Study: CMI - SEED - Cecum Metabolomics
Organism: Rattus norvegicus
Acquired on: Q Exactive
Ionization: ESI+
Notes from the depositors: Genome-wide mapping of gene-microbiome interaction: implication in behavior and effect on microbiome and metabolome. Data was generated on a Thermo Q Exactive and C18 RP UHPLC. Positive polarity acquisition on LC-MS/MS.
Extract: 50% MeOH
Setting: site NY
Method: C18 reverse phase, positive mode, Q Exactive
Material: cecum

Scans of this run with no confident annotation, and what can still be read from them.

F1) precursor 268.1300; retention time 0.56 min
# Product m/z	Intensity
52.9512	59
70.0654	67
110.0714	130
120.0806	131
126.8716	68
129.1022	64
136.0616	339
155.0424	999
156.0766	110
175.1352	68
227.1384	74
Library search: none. No confident formula. Fragments with one fitting formula: 156.0766 C6H10N3O2+, 136.0616 C5H6N5+, 129.1022 C6H13N2O+, 120.0806 C8H10N+, 70.0654 C4H8N+.

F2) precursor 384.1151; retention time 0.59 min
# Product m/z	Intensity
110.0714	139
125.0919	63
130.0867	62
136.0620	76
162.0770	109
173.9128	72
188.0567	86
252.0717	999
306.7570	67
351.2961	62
Likely S-N6-succinyladenosine, O=C(O)CC(Nc1ncnc2c1ncn2C1OC(CO)C(O)C1O)C(=O)O (C14H17N5O8, [M+H]+). Estimated probability 0.75.
Assigned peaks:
  110.0714: C5H8N3+
  130.0867: C6H12NO2+
  136.0620: C5H6N5+ protonated adenine
  162.0770: C7H8N5+
  188.0567: C8H6N5O+ (C6H12O7 lost)
Chance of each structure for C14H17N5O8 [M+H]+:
  0.75 S-N6-succinyladenosine, O=C(O)CC(Nc1ncnc2c1ncn2C1OC(CO)C(O)C1O)C(=O)O
  0.25 something else

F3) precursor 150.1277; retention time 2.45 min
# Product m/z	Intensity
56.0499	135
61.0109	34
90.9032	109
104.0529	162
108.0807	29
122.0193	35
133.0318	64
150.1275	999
Best ion formula, uncertain: C10H16N+. A better scan would help confirm this.

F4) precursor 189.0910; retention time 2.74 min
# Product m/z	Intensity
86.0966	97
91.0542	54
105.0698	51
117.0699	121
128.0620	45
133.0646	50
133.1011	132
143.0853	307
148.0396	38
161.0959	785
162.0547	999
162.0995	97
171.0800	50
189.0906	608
Ion formula C12H13O2+; adduct and structure open. Estimated probability 1.00.
Assigned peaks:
  91.0542: C7H7+ (C5H6O2 lost)
  105.0698: C8H9+ (C4H4O2 lost)
  117.0699: C9H9+ (C3H4O2 lost)
  133.0646: C9H9O+ (C3H4O lost)
  133.1011: C10H13+ (C2O2 lost)
  143.0853: C11H11+ (CH2O2 lost)
  161.0959: C11H13O+ (CO lost)
  171.0800: C12H11O+ (H2O lost)
  189.0906: precursor

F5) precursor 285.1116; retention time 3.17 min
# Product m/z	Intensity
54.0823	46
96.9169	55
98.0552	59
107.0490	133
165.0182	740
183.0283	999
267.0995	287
Ion formula C17H17O4+; adduct and structure open. A better scan would help confirm this.

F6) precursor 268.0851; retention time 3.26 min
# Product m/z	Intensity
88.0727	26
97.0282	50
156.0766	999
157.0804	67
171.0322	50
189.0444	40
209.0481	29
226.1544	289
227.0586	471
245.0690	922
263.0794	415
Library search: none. No confident formula. Fragments with one fitting formula: 156.0766 C6H10N3O2+, 97.0282 C5H5O2+.

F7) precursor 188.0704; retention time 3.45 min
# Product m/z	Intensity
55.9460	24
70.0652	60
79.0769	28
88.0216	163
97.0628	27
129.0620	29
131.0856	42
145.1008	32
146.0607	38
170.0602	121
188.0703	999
Best ion formula, uncertain: C11H10NO2+.

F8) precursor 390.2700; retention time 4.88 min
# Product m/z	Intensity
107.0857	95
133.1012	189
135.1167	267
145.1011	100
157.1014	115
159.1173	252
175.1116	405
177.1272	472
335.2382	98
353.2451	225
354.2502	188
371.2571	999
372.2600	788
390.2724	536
Likely formula C24H36O4 ([M+H]+, ion C24H37O4+). Class: Steroids and steroid derivatives. What was isolated is the M+1 isotope of that ion. Estimated probability 0.80.

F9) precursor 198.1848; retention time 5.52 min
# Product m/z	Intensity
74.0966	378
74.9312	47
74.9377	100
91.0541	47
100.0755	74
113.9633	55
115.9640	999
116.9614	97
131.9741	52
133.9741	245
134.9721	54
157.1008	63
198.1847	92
Best ion formula, uncertain: C12H24NO+. This spectrum alone may not be enough to confirm it. Much of the strong signal is not assigned to this ion.

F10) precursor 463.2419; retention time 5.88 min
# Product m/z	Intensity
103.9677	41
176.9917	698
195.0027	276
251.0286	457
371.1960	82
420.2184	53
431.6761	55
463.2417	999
Tentatively the lipid LPG O-14:1 (C20H41O8P, [M+Na]+). Estimated probability 0.61.
Assigned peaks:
  176.9917: C3H7NaO5P+
  195.0027: C3H9NaO6P+
  251.0286: C6H13NaO7P+
  463.2417: precursor

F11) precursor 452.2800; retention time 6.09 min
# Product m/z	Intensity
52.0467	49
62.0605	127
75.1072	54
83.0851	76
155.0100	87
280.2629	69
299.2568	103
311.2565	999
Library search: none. Ranked ion formulas (unconfirmed): C28H38NO4+, score 0.26; C25H42NO4S+, score 0.09. Fragments with one fitting formula: 83.0851 C6H11+, 62.0605 C2H8NO+.

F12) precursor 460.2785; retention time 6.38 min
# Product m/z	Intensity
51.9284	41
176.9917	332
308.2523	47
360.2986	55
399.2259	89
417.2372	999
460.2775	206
Tentatively the lipid LPE O-16:1 (C21H44NO6P, [M+Na]+). Estimated probability 0.53.
Assigned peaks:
  176.9917: C3H7NaO5P+
  399.2259: C19H37NaO5P+ (C2H7NO lost)
  417.2372: C19H39NaO6P+ (C2H5N lost)
  460.2775: precursor

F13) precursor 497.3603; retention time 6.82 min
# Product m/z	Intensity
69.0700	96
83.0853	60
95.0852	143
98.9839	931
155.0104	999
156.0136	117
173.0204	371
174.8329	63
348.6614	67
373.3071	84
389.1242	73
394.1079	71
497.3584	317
Best ion formula, uncertain: C25H54O7P+. Estimated probability 0.67.
Assigned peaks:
  69.0700: C5H9+
  83.0853: C6H11+
  95.0852: C7H11+
  98.9839: H4O4P+
  155.0104: C3H8O5P+
  173.0204: C3H10O6P+
  497.3584: precursor
Chance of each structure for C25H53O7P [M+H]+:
  0.11 CCCCCCCCCCCCCCCCCCCCC(O)COCC(O)COP(=O)(O)O (in silico)
  0.03 CCCCCCCCCCCCCCCCCCCCC(O)COP(=O)(O)OCC(O)CO (in silico)
  0.86 something else

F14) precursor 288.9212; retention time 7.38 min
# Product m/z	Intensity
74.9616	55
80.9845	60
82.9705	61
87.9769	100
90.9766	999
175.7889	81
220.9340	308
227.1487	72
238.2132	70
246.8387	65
Likely inorganic or metal-containing ion. Estimated probability 0.65.

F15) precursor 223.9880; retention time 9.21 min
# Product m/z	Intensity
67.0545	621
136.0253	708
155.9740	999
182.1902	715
Likely inorganic or metal-containing ion. A better scan would help confirm this. Estimated probability 0.78.

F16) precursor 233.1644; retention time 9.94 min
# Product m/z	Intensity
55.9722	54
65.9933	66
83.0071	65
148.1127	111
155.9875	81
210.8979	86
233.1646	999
Ion formula C14H21N2O+; adduct and structure open. A better scan would help confirm this.

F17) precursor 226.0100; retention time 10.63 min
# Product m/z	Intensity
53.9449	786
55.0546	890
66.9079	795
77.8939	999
Likely inorganic or metal-containing ion. Estimated probability 0.65.

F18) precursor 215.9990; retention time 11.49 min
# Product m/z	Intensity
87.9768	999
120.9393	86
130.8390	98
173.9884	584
Likely inorganic or metal-containing ion. Estimated probability 0.65.

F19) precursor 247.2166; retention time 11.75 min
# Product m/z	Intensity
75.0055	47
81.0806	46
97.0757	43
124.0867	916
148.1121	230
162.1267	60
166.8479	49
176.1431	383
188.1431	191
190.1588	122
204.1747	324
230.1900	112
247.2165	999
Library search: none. No confident formula. Losses from the precursor: NH3 to 230.1900, C3H9N to 188.1431. Fragments with one fitting formula: 162.1267 C11H16N+, 148.1121 C10H14N+.
